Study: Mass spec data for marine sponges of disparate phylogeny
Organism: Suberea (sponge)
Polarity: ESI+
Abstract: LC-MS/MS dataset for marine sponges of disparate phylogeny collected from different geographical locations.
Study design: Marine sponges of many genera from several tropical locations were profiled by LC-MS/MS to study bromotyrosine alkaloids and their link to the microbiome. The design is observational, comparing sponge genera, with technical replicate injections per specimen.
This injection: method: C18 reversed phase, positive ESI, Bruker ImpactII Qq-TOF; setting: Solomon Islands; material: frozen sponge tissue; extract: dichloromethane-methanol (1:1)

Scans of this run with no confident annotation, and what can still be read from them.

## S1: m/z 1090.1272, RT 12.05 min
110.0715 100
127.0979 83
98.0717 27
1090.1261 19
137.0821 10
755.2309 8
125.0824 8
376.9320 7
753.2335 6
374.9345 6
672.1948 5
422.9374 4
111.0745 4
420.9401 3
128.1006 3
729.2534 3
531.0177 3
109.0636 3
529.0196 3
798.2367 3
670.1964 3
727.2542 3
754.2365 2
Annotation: By mass alone: 137.0821 C6H9N4+, 127.0979 C5H11N4+, 125.0824 C5H9N4+, 110.0715 C5H8N3+, 98.0717 C4H8N3+.

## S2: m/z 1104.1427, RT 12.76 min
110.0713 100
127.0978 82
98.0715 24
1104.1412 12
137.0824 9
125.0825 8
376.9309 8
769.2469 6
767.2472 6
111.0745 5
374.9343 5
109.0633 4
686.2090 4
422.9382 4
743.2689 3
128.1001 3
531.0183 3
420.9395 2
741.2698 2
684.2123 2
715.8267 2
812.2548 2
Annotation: By mass alone: 137.0824 C6H9N4+, 127.0978 C5H11N4+, 125.0825 C5H9N4+, 110.0713 C5H8N3+, 98.0715 C4H8N3+.

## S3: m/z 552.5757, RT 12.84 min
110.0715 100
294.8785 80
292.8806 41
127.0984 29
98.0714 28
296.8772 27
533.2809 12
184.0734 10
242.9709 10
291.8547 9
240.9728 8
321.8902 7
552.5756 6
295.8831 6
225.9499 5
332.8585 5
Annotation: By mass alone: 127.0984 C5H11N4+, 110.0715 C5H8N3+, 98.0714 C4H8N3+.

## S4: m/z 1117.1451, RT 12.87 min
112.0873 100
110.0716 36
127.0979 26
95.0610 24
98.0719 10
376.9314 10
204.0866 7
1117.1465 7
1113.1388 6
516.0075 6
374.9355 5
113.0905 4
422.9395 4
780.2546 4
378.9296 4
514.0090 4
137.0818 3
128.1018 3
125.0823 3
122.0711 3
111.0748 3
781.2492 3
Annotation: By mass alone: 127.0979 C5H11N4+, 112.0873 C5H10N3+, 110.0716 C5H8N3+, 98.0719 C4H8N3+, 95.0610 C5H7N2+.

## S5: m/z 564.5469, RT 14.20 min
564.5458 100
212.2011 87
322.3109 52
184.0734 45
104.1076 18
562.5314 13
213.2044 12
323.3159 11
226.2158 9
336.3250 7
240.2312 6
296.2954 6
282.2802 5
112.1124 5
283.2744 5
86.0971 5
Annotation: By mass alone: 112.1124 C7H14N+, 104.1076 C5H14NO+, 86.0971 C5H12N+.

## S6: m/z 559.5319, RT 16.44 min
559.5305 100 C35H67N4O+ precursor
114.1031 25 C5H12N3+
500.4836 18 C34H62NO+ (CH5N3 lost)
72.0816 10 C4H10N+
501.4868 6
110.0718 4 C5H8N3+
542.5057 4 C35H64N3O+ (NH3 lost)
97.0764 4 C5H9N2+
499.4996 3 C34H63N2+ (CH4N2O lost)
81.0705 2 C6H9+
556.5027 2
115.0879 2 C5H11N2O+
95.0863 2 C7H11+
121.1024 2 C9H13+
185.1402 2 C8H17N4O+
543.5066 2
111.0755 2
109.1014 1 C8H13+
502.4897 1
83.0869 1
131.1289 1 C5H15N4+
115.1056 1
133.1021 1 C10H13+
Annotation: Ion formula probably C35H67N4O+. Estimated probability 0.67.

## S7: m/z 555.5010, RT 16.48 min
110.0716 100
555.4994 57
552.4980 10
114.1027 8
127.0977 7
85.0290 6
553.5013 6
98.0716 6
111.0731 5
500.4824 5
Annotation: By mass alone: 127.0977 C5H11N4+, 114.1027 C5H12N3+, 110.0716 C5H8N3+, 98.0716 C4H8N3+, 85.0290 C4H5O2+.

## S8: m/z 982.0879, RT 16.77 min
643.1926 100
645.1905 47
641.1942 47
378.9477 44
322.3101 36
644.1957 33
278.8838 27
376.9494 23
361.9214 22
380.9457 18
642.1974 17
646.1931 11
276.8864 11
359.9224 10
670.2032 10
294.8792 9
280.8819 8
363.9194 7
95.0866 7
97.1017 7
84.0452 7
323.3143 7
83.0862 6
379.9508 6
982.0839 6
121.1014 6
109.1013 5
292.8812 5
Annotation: By mass alone: 121.1014 C9H13+, 109.1013 C8H13+, 97.1017 C7H13+, 83.0862 C6H11+.

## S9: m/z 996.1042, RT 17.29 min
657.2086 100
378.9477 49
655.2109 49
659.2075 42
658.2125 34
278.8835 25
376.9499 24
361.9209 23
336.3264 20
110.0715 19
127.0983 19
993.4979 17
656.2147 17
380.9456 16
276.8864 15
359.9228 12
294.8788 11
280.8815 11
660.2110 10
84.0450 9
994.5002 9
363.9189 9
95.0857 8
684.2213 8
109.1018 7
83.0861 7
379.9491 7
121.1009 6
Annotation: By mass alone: 127.0983 C5H11N4+, 110.0715 C5H8N3+, 109.1018 C8H13+, 95.0857 C7H11+, 84.0450 C4H6NO+, 83.0861 C6H11+.

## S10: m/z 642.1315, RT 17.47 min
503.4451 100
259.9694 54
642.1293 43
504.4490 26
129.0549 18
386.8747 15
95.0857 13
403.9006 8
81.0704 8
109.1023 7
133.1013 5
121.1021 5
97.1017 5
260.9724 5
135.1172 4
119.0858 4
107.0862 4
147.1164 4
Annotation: By mass alone: 133.1013 C10H13+, 129.0549 C6H9O3+, 97.1017 C7H13+, 95.0857 C7H11+, 81.0704 C6H9+.

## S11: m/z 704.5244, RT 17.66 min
184.0734 100 C5H15NO4P+
704.5204 25 C38H75NO8P+ precursor
565.5193 5 C36H69O4+
Annotation: Likely formula C38H74NO8P ([M+H]+, ion C38H75NO8P+). Likely class: Glycerophospholipids. This scan alone may not settle the call. Estimated probability 0.89.

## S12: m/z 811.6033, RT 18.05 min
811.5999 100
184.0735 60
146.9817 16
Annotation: Tentatively the lipid PC 38:4 (C46H84NO8P, [M+H]+). The selected precursor is its M+1 isotope peak. Estimated probability 0.69.

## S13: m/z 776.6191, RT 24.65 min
184.0733 100 C5H15NO4P+
776.6172 17 C43H87NO8P+ precursor
168.0786 16 C5H15NO3P+
185.0763 5
774.6351 5
Annotation: Tentatively the lipid PC 35:0 (C43H86NO8P, [M+H]+). This scan alone may not settle the call. Estimated probability 0.60.
